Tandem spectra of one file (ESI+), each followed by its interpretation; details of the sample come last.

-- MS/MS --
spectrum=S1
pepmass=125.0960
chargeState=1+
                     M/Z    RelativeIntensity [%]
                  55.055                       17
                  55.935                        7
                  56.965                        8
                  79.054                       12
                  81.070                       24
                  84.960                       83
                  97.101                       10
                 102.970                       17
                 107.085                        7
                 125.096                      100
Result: C8H13O+; most likely C8H12O as [M+H]+. No structure assigned. Retention 2.5 min.

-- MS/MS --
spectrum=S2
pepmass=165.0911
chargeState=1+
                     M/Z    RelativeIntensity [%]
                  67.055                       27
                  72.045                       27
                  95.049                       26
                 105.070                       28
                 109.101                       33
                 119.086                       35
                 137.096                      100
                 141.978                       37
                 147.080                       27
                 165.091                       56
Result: Losses from the precursor: H2O to 147.080, CO to 137.096, CH2O2 to 119.086, C2H4O2 to 105.070. Small ions: 137.096 C9H13O+, 119.086 C9H11+, 109.101 C8H13+, 105.070 C8H9+, 95.049 C6H7O+, 67.055 C5H7+. Retention 2.5 min.

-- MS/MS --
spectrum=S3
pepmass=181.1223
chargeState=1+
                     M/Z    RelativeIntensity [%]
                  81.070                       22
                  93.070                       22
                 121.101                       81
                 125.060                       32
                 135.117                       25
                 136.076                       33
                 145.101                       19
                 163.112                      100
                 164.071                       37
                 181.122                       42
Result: C11H17O2+; most likely C11H16O2 as [M+H]+. No structure assigned. Retention 2.6 min.
Peaks: 81.070 C6H9+ (loss of C5H8O2); 93.070 C7H9+ (loss of C4H8O2); 121.101 C9H13+ (loss of C2H4O2); 125.060 C7H9O2+ (loss of C4H8); 135.117 C10H15+ (loss of CH2O2); 145.101 C11H13+ (loss of 2 H2O); 163.112 C11H15O+ (loss of H2O); 181.122 C11H17O2+ (precursor)

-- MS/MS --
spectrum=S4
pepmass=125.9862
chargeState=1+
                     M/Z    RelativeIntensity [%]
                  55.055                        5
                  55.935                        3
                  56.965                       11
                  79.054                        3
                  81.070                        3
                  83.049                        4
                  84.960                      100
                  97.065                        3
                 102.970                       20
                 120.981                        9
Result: Likely calcium adduct ion: CaC3H4NO2+. Retention 2.6 min.

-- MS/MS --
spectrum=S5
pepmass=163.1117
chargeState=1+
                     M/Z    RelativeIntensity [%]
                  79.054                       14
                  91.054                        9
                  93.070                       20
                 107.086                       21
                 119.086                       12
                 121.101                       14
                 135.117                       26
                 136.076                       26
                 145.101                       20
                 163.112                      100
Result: Losses from the precursor: H2O to 145.101, CO to 135.117, C2H2O to 121.101. Small ions: 145.101 C11H13+, 135.117 C10H15+, 121.101 C9H13+, 119.086 C9H11+, 107.086 C8H11+, 93.070 C7H9+, 91.054 C7H7+, 79.054 C6H7+. Often a marker: 91.054 (benzyl or tropylium); isomers are possible. Retention 2.6 min.

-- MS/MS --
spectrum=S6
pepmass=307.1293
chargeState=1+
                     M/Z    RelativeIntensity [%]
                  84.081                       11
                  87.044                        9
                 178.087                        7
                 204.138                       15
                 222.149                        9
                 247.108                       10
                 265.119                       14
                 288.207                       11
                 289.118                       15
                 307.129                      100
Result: C15H19N2O5+; most likely C15H18N2O5 as [M+H]+. No structure assigned. This scan alone may not settle the call. Retention 2.6 min.
Peaks: 84.081 C5H10N+; 87.044 C4H7O2+; 178.087 C10H12NO2+ (loss of C5H7NO3); 204.138 C13H18NO+ (loss of C2HNO4); 247.108 C13H15N2O3+ (loss of C2H4O2); 265.119 C13H17N2O4+ (loss of C2H2O); 289.118 C15H17N2O4+ (loss of H2O); 307.129 C15H19N2O5+ (precursor)

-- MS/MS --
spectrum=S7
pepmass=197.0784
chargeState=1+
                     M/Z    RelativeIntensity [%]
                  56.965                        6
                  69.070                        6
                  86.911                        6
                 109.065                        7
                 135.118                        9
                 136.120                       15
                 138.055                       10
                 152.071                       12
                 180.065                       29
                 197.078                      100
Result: Tentative composition C8H14NaO4+. Another ion of the same compound would help confirm this. Retention 2.6 min.

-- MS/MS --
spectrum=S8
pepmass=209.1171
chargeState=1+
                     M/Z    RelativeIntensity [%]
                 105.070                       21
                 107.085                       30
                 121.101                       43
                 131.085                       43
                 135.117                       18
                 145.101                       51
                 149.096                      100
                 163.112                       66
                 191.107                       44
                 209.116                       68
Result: Tentatively 12-hydroxyjasmonic acid, O=C(O)CC1CCC(=O)C1CC=CCCO or a related isomer (C12H18O4, [M+H-H2O]+). Retention 2.6 min.
Peaks: 105.070 C8H9+ (loss of C4H8O3); 107.085 C8H11+ (loss of C4H6O3); 121.101 C9H13+ (loss of C3H4O3); 131.085 C10H11+ (loss of C2H6O3); 135.117 C10H15+ (loss of C2H2O3); 145.101 C11H13+ (loss of CH2O2 + H2O); 149.096 C10H13O+ (loss of C2H4O2); 163.112 C11H15O+ (loss of CH2O2); 191.107 C12H15O2+ (loss of H2O); 209.116 C12H17O3+ (precursor)
Possible structures for C12H18O4 [M+H-H2O]+ (probability): 12-hydroxyjasmonic acid, O=C(O)CC1CCC(=O)C1CC=CCCO: 0.22; 4'-hydroxyjasmonic acid, CC(O)C=CCC1C(=O)CCC1CC(=O)O: 0.06; none of these: 0.72

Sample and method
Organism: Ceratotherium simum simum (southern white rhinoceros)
Mass spectrometer: Q Exactive
Study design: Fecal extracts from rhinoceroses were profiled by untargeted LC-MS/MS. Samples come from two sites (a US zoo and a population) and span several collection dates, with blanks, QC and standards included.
Latitude and longitude as deposited: 32.88 N, 117.23 W
Extract: methanol-water (1:1)
Method: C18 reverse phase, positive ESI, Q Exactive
Sex: female
Material: feces
Health: healthy
Setting: zoo
Project: SD Zoo - Rhino fecal samples 2019
